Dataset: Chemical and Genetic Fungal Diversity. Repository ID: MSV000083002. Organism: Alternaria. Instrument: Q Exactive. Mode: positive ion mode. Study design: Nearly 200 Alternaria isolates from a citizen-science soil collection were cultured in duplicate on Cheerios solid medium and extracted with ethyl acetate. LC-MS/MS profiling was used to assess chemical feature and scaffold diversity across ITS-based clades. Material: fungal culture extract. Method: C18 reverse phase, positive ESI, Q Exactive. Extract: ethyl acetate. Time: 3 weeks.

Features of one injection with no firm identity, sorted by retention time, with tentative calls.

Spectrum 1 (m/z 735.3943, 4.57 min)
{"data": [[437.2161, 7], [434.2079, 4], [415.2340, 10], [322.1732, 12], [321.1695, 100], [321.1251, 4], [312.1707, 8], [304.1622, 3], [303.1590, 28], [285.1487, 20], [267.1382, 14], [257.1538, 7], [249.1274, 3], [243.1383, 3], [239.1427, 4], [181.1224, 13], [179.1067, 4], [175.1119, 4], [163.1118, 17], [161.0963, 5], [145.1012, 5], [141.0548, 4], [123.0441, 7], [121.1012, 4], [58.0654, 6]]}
Fragments with one fitting formula: 163.1118 C11H15O+, 145.1012 C11H13+, 123.0441 C7H7O2+, 58.0654 C3H8N+.

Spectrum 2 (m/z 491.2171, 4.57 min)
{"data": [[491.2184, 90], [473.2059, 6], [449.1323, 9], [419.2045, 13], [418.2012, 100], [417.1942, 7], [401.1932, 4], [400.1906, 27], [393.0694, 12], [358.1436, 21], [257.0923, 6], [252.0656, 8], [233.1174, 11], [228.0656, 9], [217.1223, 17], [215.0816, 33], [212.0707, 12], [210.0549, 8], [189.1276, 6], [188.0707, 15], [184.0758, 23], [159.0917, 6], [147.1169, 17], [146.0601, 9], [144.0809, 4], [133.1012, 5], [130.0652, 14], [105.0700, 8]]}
Reads as metal adduct ion.

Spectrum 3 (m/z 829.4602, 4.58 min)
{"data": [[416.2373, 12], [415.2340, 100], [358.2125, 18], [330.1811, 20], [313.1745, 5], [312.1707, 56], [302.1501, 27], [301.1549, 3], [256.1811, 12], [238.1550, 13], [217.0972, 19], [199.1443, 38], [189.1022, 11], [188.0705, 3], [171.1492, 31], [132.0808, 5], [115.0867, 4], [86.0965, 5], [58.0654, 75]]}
Best ion formula, uncertain: C44H61N8O8+.
Peak formulas, by exact mass: m/z 358.2125 C20H28N3O3+ | m/z 330.1811 C18H24N3O3+ | m/z 312.1707 C18H22N3O2+ | m/z 302.1501 C16H20N3O3+ | m/z 256.1811 C16H22N3+ | m/z 238.1550 C12H20N3O2+ | m/z 217.0972 C12H13N2O2+ | m/z 199.1443 C10H19N2O2+ | m/z 189.1022 C11H13N2O+ | m/z 171.1492 C9H19N2O+ | m/z 132.0808 C9H10N+ | m/z 115.0867 C5H11N2O+ | m/z 86.0965 C5H12N+ | m/z 58.0654 C3H8N+

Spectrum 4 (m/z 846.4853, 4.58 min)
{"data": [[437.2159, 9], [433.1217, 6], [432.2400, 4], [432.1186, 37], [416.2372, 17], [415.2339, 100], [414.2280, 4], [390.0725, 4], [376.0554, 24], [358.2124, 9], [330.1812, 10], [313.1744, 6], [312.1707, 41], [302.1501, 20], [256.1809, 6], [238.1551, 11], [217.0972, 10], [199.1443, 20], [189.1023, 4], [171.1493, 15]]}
[2M+NH4]+ of C22H30N4O4; a weak lead is Tentoxin, CC(C)CC1NC(=O)C(C)N(C)C(=O)CNC(=O)C(=Cc2ccccc2)N(C)C1=O or something close to it. Another ion of the same compound would help confirm this.
Peak formulas, by exact mass: m/z 432.2400 C25H30N5O2+ | m/z 432.1186 C23H18N3O6+ | m/z 358.2124 C20H28N3O3+ | m/z 330.1812 C18H24N3O3+ | m/z 312.1707 C18H22N3O2+ | m/z 302.1501 C16H20N3O3+ | m/z 256.1809 C16H22N3+ | m/z 238.1551 C12H20N3O2+ | m/z 217.0972 C12H13N2O2+ | m/z 199.1443 C10H19N2O2+ | m/z 171.1493 C9H19N2O+

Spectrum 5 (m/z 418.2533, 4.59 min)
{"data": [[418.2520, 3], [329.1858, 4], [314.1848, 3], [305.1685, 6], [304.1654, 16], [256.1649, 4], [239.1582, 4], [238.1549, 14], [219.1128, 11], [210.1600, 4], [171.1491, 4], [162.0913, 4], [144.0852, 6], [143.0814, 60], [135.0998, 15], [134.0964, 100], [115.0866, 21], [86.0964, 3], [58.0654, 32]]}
C22H33N4O4+; most likely C22H32N4O4 as [M+H]+. No structure assigned. Likely class: Carboxylic acids and derivatives. The selected precursor is its M+1 isotope peak.

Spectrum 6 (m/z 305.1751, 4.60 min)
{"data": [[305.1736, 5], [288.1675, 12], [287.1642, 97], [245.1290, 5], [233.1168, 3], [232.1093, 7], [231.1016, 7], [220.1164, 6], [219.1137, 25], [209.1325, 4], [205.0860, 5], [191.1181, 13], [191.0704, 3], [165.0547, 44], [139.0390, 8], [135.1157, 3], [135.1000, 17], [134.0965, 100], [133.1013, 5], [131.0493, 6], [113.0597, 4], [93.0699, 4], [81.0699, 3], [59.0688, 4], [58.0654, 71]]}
Ion formula C18H25O4+; adduct and structure open. A better scan would help confirm this. Some main peaks are unassigned, so the spectrum may be mixed.

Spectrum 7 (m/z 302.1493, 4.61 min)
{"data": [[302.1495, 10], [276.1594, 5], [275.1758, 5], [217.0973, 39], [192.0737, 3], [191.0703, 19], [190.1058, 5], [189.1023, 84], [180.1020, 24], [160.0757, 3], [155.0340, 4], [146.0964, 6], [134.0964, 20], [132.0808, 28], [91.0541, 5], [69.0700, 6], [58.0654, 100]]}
C16H20N3O3+; most likely C16H19N3O3 as [M+H]+. No structure assigned.
Ranked candidates for C16H19N3O3 [M+H]+: 0.15 CC1C(=O)N(C)C(=Cc2ccccc2)C(=O)NCC(=O)N1C (in silico) | 0.85 not listed
Peak formulas, by exact mass: m/z 302.1495 C16H20N3O3+ precursor | m/z 217.0973 C12H13N2O2+ (C4H7NO lost) | m/z 191.0703 C11H11O3+ (C5H9N3 lost) | m/z 189.1023 C11H13N2O+ (C5H7NO2 lost) | m/z 180.1020 C10H14NO2+ (C6H6N2O lost) | m/z 146.0964 C10H12N+ (C6H8N2O3 lost) | m/z 134.0964 C9H12N+ (C7H8N2O3 lost) | m/z 132.0808 C9H10N+ (C7H10N2O3 lost) | m/z 91.0541 C7H7+ | m/z 69.0700 C5H9+ | m/z 58.0654 C3H8N+

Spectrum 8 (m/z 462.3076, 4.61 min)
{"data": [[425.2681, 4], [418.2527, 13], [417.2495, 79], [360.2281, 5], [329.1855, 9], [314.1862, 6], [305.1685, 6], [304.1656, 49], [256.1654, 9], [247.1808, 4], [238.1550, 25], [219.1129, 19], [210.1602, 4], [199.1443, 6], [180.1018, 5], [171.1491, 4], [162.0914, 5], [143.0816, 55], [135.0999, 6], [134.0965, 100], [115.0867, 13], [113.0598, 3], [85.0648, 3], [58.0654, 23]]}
Losses from the precursor: C2H7N to 417.2495. Fragments with one fitting formula: 143.0816 C6H11N2O2+, 134.0965 C9H12N+, 115.0867 C5H11N2O+, 58.0654 C3H8N+. Tentative formulas, best first: C24H40N5O4+ 0.41.

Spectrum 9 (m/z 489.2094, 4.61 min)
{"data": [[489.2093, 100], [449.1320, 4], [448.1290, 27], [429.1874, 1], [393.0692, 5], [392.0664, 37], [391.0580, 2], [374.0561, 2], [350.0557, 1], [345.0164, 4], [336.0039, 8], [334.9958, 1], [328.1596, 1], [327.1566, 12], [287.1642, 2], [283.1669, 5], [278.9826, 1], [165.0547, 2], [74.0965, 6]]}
Best ion formula, uncertain: C24H34NaO9+. Another ion of the same compound would help confirm this.

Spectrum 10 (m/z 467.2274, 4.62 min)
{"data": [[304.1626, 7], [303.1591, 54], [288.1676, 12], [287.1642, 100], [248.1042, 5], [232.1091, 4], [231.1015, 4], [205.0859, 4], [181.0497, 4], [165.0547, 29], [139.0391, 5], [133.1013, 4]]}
Losses from the precursor: C6H12O6 to 287.1642. Tentative formulas, best first: C24H35O9+ 0.83. If right, neutral C24H34O9, [M+H]+. Assuming C24H35O9+: fragments: 303.1591 C18H23O4+, 287.1642 C18H23O3+, 165.0547 C9H9O3+, 139.0391 C7H7O3+, 133.1013 C10H13+.

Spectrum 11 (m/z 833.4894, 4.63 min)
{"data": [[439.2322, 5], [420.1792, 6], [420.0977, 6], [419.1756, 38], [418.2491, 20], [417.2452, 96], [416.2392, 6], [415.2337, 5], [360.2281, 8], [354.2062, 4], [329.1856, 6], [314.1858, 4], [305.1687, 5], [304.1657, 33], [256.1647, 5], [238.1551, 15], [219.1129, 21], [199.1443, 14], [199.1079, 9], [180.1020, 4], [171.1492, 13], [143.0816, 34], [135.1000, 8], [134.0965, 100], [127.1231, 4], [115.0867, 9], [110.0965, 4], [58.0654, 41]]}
Best ion formula, uncertain: C44H65N8O8+.
Peak formulas, by exact mass: m/z 439.2322 C23H35O8+ | m/z 420.0977 C25H14N3O4+ | m/z 419.1756 C28H23N2O2+ | m/z 417.2452 C17H33N6O6+ | m/z 416.2392 C19H34N3O7+ | m/z 360.2281 C20H30N3O3+ | m/z 329.1856 C19H25N2O3+ | m/z 304.1657 C16H22N3O3+ | m/z 238.1551 C12H20N3O2+ | m/z 219.1129 C12H15N2O2+ | m/z 199.1443 C10H19N2O2+ | m/z 199.1079 C9H15N2O3+ | m/z 171.1492 C9H19N2O+ | m/z 143.0816 C6H11N2O2+ | m/z 134.0965 C9H12N+ | m/z 115.0867 C5H11N2O+ | m/z 58.0654 C3H8N+

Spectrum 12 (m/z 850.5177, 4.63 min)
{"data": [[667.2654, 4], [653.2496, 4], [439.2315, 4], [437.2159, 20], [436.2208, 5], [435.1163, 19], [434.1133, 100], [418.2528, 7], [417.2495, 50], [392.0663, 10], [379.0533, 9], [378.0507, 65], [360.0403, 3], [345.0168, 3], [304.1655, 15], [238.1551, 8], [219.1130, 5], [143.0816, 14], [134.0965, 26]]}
C44H68N9O8+; most likely C22H32N4O4 as [2M+NH4]+. No structure assigned. Another ion of the same compound would help confirm this.
Peak formulas, by exact mass: m/z 436.2208 C21H26N9O2+ | m/z 434.1133 C26H16N3O4+ | m/z 304.1655 C16H22N3O3+ | m/z 238.1551 C12H20N3O2+ | m/z 219.1130 C12H15N2O2+ | m/z 143.0816 C6H11N2O2+ | m/z 134.0965 C9H12N+

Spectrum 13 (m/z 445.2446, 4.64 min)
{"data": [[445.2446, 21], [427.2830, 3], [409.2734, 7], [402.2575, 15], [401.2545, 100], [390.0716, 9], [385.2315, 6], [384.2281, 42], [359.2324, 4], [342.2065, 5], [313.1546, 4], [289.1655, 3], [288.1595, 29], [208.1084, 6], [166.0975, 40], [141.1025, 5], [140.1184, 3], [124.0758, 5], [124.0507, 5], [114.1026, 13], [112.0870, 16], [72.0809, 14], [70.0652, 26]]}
Best ion formula, uncertain: C23H33N4O5+.
Peak formulas, by exact mass: m/z 445.2446 C23H33N4O5+ precursor | m/z 401.2545 C22H33N4O3+ (CO2 lost) | m/z 384.2281 C22H30N3O3+ (CH3NO2 lost) | m/z 342.2065 C21H28NO3+ (C2H5N3O2 lost) | m/z 313.1546 C18H21N2O3+ (C5H12N2O2 lost) | m/z 288.1595 C17H22NO3+ (C6H11N3O2 lost) | m/z 208.1084 C10H14N3O2+ | m/z 166.0975 C8H12N3O+ | m/z 141.1025 C7H13N2O+ | m/z 124.0758 C7H10NO+ | m/z 124.0507 C5H6N3O+ | m/z 114.1026 C5H12N3+ | m/z 112.0870 C5H10N3+ | m/z 72.0809 C4H10N+ | m/z 70.0652 C4H8N+

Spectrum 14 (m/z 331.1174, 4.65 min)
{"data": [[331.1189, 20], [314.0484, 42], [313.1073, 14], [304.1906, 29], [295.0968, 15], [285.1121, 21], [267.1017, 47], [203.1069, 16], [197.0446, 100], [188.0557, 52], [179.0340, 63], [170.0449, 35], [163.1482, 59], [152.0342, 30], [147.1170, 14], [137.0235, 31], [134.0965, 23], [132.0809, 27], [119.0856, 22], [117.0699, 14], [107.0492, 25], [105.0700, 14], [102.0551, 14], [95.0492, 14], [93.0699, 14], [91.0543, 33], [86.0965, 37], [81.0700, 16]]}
Losses from the precursor: H2O to 313.1073, 2 H2O to 295.0968, CH2O2 to 285.1121, CH2O2 + H2O to 267.1017. Fragments with one fitting formula: 170.0449 C7H8NO4+, 147.1170 C11H15+, 134.0965 C9H12N+, 132.0809 C9H10N+, 119.0856 C9H11+, 117.0699 C9H9+, 107.0492 C7H7O+, 105.0700 C8H9+, 102.0551 C4H8NO2+, 95.0492 C6H7O+, 93.0699 C7H9+, 91.0543 C7H7+, 86.0965 C5H12N+, 81.0700 C6H9+. Tentative formulas, best first: C10H25N2O6P2+ 0.30.

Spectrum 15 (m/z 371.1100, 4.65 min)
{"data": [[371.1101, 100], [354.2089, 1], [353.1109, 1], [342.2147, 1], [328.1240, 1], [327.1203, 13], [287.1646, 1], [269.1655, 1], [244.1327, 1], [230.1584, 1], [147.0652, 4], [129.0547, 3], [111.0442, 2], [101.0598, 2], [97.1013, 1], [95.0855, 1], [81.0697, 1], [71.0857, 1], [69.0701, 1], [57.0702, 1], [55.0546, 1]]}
C18H20NaO7+; most likely C18H20O7 as [M+Na]+. No structure assigned. A better scan would help confirm this.
Peak formulas, by exact mass: m/z 371.1101 C18H20NaO7+ precursor | m/z 327.1203 C17H20NaO5+ (CO2 lost) | m/z 147.0652 C6H11O4+ | m/z 129.0547 C6H9O3+ | m/z 111.0442 C6H7O2+ | m/z 101.0598 C5H9O2+ | m/z 97.1013 C7H13+ | m/z 95.0855 C7H11+ | m/z 81.0697 C6H9+ | m/z 71.0857 C5H11+ | m/z 69.0701 C5H9+ | m/z 57.0702 C4H9+ | m/z 55.0546 C4H7+

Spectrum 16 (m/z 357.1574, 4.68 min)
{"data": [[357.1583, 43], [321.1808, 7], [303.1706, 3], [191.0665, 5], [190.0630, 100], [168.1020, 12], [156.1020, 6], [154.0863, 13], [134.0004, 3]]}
Fragments with one fitting formula: 168.1020 C9H14NO2+, 156.1020 C8H14NO2+, 154.0863 C8H12NO2+. Tentative formulas, best first: C16H26N2O5P+ 0.19.

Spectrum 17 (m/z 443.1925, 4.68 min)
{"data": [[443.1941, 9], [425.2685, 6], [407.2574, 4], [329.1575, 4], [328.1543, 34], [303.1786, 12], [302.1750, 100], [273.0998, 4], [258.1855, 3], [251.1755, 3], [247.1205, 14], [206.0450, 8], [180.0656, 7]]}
Tentative formulas, best first: C22H27N4O6+ 0.65. If right, neutral C22H26N4O6, [M+H]+. Assuming C22H27N4O6+: fragment formulas: 328.1543 C19H22NO4+, 302.1750 C18H24NO3+, 206.0450 C10H8NO4+, 180.0656 C9H10NO3+.

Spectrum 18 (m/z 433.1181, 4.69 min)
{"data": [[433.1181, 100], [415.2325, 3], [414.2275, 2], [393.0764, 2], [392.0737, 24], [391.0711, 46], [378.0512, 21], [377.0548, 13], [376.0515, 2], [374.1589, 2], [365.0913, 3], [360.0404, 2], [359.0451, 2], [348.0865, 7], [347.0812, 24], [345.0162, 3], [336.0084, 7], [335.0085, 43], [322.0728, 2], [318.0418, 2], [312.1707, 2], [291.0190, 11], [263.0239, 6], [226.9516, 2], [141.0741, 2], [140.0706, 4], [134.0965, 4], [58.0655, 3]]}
Losses from the precursor: C3H6 to 391.0711, C4H8 to 377.0548. Fragments with one fitting formula: 140.0706 C7H10NO2+, 134.0965 C9H12N+, 58.0655 C3H8N+.

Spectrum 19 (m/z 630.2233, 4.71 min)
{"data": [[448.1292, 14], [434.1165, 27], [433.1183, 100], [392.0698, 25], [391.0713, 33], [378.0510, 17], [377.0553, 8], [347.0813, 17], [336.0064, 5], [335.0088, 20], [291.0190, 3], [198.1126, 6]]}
Tentative formulas, best first: C37H32N3O7+ 0.10.
